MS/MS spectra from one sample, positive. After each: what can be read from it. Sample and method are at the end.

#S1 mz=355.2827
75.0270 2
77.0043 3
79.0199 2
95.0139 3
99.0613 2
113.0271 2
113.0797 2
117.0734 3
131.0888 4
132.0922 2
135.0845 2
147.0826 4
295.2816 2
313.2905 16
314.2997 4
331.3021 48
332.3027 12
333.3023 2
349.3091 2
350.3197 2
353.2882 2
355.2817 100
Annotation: Composition C21H39O4+; not identified further. A better scan would help confirm this. Observed at 6.9 min.

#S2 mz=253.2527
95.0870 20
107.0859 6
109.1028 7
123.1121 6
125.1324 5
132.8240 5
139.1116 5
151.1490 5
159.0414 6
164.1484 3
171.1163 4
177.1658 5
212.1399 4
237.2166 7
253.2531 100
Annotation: Ion formula probably C17H33O+. Observed at 7.0 min.

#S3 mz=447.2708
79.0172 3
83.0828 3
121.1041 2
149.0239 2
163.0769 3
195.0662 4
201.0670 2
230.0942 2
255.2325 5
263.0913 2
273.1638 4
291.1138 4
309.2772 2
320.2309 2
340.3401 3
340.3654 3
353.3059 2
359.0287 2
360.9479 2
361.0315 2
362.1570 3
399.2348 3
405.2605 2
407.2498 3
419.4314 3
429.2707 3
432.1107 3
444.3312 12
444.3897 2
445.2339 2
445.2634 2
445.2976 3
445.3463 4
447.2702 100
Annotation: Mass differences fit C2H2O to 405.2605. Fragments with one fitting formula: 79.0172 C5H3O+. Formula: undetermined. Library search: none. Observed at 6.9 min.

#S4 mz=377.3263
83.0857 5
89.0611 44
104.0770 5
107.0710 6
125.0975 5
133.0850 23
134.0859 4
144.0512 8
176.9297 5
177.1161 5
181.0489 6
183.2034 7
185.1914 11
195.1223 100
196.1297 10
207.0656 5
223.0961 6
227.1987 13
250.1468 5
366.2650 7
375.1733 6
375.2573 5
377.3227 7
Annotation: Tentatively 2-[2-[2-(2-tridecoxyethoxy)ethoxy]ethoxy]ethanol, CCCCCCCCCCCCCOCCOCCOCCOCCO or a related isomer (C21H44O5, [M+H]+). Likely class: Organooxygen compounds. A better scan would help confirm this. Observed at 6.9 min.
Candidates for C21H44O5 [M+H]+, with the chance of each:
  2-[2-[2-(2-tridecoxyethoxy)ethoxy]ethoxy]ethanol, CCCCCCCCCCCCCOCCOCCOCCOCCO: 50%
  something else: 50%
Peaks:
  377.3227: C21H45O5+ precursor
  195.1223: C8H19O5+
  107.0710: C4H11O3+
  83.0857: C6H11+

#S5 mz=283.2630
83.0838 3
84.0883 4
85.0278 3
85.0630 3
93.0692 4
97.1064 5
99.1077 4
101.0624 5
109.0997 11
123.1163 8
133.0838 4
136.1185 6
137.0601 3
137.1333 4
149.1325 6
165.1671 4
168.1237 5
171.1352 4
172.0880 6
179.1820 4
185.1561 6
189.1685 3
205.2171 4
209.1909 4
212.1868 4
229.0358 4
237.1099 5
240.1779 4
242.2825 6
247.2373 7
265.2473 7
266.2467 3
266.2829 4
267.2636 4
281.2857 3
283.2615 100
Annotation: Composition C18H35O2+; not identified further. Observed at 6.9 min.

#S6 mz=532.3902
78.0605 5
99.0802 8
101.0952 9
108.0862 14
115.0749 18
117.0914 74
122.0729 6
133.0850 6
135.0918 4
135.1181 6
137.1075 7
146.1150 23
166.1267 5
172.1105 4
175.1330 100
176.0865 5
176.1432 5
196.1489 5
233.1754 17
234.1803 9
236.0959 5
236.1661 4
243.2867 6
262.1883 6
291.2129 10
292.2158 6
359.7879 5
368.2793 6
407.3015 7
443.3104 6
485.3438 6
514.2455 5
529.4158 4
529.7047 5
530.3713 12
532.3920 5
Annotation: Fragments with one fitting formula: 137.1075 C8H13N2+, 117.0914 C6H13O2+. Formula: undetermined. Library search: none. Observed at 7.0 min.

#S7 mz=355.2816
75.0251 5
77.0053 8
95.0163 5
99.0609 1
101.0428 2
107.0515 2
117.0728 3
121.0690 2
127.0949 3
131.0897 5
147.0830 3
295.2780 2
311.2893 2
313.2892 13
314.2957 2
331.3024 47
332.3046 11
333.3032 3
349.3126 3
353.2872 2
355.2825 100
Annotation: Ion formula probably C21H39O4+. A better scan would help confirm this. Observed at 6.9 min.

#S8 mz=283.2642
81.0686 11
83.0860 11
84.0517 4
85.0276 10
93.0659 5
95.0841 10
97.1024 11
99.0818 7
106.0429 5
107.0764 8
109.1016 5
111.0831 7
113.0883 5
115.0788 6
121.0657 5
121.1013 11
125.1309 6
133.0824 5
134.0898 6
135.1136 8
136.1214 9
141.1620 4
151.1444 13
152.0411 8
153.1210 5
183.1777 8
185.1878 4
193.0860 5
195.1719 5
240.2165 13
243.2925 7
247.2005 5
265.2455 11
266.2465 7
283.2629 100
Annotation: Composition C18H35O2+; not identified further. A better scan would help confirm this. Observed at 6.9 min.

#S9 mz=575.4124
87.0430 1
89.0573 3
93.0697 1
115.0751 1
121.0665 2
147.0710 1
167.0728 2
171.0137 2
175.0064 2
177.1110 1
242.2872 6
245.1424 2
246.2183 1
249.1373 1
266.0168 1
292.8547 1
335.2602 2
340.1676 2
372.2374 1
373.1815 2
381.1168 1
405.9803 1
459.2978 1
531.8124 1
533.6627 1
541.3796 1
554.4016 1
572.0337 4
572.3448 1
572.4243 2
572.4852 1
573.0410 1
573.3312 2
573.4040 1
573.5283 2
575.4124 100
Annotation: Ion formula probably C29H60NaO9+. Another ion of the same compound would help confirm this. Observed at 6.8 min.

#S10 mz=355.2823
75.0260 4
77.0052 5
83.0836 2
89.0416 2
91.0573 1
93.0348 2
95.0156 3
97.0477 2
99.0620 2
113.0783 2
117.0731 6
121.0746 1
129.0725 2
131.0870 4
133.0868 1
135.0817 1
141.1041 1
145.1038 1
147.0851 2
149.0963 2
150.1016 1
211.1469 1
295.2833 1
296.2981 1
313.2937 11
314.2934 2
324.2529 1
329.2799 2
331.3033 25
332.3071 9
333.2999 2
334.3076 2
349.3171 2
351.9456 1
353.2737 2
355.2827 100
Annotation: Ion formula probably C21H39O4+. A better scan would help confirm this. Observed at 6.9 min.

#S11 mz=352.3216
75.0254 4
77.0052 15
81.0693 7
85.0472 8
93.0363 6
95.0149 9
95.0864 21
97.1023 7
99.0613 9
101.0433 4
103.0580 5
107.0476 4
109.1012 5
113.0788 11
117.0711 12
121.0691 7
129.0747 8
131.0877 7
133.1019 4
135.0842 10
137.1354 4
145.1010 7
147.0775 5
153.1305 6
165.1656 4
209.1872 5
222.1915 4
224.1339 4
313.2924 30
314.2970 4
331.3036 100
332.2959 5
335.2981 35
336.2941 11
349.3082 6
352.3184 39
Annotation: Ion formula probably C22H42NO2+. A better scan would help confirm this. Some main peaks are unassigned, so the spectrum may be mixed. Observed at 6.9 min.

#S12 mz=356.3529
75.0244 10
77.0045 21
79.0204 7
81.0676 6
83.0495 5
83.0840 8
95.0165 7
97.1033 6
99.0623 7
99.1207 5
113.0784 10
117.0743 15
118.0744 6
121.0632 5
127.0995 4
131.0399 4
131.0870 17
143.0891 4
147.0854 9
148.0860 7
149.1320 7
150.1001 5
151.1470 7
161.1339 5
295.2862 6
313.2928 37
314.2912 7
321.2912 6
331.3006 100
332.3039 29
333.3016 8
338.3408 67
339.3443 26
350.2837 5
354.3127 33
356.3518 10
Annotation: Ion formula probably C22H46NO2+. Some main peaks are unassigned, so the spectrum may be mixed. Observed at 7.1 min.

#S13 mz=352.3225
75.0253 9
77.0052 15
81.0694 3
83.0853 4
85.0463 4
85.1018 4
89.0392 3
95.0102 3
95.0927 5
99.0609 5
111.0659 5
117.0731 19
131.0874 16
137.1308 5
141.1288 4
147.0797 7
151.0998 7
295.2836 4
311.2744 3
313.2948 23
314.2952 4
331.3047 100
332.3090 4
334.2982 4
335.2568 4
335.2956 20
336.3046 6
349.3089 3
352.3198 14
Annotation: Ion formula probably C22H42NO2+. A better scan would help confirm this. Some main peaks are unassigned, so the spectrum may be mixed. Observed at 6.9 min.

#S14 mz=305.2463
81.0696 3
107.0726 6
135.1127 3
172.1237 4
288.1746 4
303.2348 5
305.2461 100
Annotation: Ion formula probably C20H33O2+. A better scan would help confirm this. Observed at 7.1 min.

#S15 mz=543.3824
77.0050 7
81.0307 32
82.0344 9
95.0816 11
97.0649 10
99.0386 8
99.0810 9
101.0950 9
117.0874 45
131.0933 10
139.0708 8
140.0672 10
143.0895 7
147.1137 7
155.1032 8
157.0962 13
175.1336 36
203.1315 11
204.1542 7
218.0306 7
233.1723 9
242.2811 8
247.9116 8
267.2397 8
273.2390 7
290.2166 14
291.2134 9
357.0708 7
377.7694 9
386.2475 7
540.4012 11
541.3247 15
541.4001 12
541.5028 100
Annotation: Fragments with one fitting formula: 99.0810 C6H11O+, 97.0649 C6H9O+. Formula: undetermined. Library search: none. Observed at 7.0 min.

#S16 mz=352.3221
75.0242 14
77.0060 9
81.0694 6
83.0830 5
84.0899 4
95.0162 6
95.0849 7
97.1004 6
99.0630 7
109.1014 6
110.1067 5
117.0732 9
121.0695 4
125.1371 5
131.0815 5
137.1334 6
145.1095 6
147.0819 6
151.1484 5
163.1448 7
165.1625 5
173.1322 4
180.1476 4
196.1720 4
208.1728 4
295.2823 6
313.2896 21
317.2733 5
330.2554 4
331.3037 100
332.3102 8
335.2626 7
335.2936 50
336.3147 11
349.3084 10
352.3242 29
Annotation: Ion formula probably C22H42NO2+. A better scan would help confirm this. Some main peaks are unassigned, so the spectrum may be mixed. Observed at 6.9 min.

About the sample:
Instrument: maXis
Study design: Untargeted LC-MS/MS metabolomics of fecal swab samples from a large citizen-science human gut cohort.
Run type: blank
Dataset: AmericanGut3K dataset
Tags: Fecal
Repository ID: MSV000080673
